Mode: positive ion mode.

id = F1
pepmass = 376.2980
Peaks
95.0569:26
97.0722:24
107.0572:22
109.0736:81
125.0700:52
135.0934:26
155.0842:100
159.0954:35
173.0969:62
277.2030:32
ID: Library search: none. No confident formula. Retention 284 s.

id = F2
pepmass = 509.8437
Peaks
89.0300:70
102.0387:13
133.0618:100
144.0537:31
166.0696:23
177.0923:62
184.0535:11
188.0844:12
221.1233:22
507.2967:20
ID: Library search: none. No confident formula. Retention 314 s.

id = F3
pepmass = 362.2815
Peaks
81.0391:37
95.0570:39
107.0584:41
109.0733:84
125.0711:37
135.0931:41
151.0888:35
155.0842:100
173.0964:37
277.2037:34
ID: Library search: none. No confident formula. Low-mass fragments fit 125.0711 C6H9N2O+. Retention 257 s.

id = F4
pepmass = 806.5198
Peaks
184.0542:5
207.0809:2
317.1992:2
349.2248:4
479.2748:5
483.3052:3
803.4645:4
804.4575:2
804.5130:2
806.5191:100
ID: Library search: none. No confident formula. Retention 309 s.

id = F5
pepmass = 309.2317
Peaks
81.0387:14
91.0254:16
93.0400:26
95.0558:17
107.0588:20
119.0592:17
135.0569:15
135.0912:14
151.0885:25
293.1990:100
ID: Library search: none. No confident formula. Low-mass fragments fit 135.0912 C8H11N2+. Retention 286 s.

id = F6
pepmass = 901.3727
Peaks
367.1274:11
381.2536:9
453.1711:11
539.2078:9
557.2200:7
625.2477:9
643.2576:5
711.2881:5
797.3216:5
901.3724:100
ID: Composition C40H62NaO21+; not identified further. Retention 286 s.

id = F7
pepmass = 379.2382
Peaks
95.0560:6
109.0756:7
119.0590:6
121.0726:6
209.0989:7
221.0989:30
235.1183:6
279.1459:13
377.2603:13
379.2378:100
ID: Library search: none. No confident formula. Low-mass fragments fit 109.0756 C6H9N2+. Retention 300 s.

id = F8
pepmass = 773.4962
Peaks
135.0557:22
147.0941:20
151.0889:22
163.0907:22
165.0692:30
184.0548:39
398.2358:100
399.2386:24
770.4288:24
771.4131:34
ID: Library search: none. No confident formula. Retention 270 s.

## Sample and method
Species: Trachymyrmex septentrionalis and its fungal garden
Acquired on: impact HD
Extract: dichloromethane:methanol 2:1
Chamber: top
Material: fungus garden
Latitude and longitude as deposited: 34.70 N, 78.62 W
Project: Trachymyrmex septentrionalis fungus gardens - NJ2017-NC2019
